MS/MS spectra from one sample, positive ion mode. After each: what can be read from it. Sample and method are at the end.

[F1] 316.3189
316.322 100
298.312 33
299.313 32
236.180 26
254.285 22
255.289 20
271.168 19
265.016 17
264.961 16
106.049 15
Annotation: Tentative composition C19H42NO2+. This scan alone may not settle the call. It comes off at 6.0 min.

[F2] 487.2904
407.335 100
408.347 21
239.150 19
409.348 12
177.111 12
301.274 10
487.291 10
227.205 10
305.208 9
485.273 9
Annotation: Tentatively C12-alkyl-5-ethoxy-sulfate, CCCCCCCCCCCCOCCOCCOCCOCCOCCOS(=O)(=O)O or a related isomer (C22H46O9S, [M+H]+). This scan alone may not settle the call. It comes off at 6.4 min.
Possible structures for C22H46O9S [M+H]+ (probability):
C12-alkyl-5-ethoxy-sulfate, CCCCCCCCCCCCOCCOCCOCCOCCOCCOS(=O)(=O)O: 53%
not listed: 47%
Peak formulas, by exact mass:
177.111: C8H17O4+
239.150: C10H23O6+
301.274: C18H37O3+
407.335: C22H47O6+ loss of SO3
487.291: C22H47O9S+ (precursor)

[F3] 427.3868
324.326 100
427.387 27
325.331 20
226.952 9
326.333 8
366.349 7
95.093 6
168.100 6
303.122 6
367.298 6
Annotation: Tentative composition C25H51N2O3+. This scan alone may not settle the call. It comes off at 6.5 min.
Possible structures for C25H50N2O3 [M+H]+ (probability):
carboxymethyl-dimethyl-[3-(octadecanoylamino)propyl]azanium, CCCCCCCCCCCCCCCCCC(=O)NCCC[N+](C)(C)CC(=O)[O-]: 30%
CC(C)CCCCCCCCCCCCCCC(=O)NCCC[N+](C)(C)CC(=O)[O-]: 8%
not listed: 62%
Peak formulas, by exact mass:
324.326: C21H42NO+
427.387: C25H51N2O3+ (precursor)

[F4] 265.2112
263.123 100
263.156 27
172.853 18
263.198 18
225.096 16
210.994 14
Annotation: Tentative composition C15H30NaO2+. Another ion of the same compound would help confirm this. Some main peaks are unassigned, so the spectrum may be mixed. It comes off at 8.1 min.

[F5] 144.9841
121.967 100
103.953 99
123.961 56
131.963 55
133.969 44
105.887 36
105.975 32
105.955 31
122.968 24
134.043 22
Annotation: Likely inorganic or metal-containing ion. It comes off at 8.2 min.

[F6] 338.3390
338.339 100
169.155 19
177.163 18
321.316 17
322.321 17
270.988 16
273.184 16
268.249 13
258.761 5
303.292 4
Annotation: Tentative composition C22H44NO+. This scan alone may not settle the call. It comes off at 8.4 min.

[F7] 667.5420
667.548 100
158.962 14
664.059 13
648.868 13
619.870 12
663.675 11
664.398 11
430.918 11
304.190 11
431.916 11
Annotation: Likely inorganic or metal-containing ion. It comes off at 8.7 min.

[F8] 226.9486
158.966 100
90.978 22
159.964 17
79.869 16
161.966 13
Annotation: Likely inorganic or metal-containing ion. It comes off at 8.9 min.

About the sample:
Organism or sample type: Homo sapiens
Mass spectrometer: maXis
Preparation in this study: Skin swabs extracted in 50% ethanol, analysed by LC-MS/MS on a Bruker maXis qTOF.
Study design: Skin swab samples were collected from 17 facial spots of one volunteer every day for 10 days to map the skin surface chemistry over time. Beauty products used by the subject were also analysed to relate skin molecules to product exposure.
This injection: time: day 9; material: facial skin swab
Project: 3D molecular analysis of skin surface Time Course -man-Face. MS/MS Data
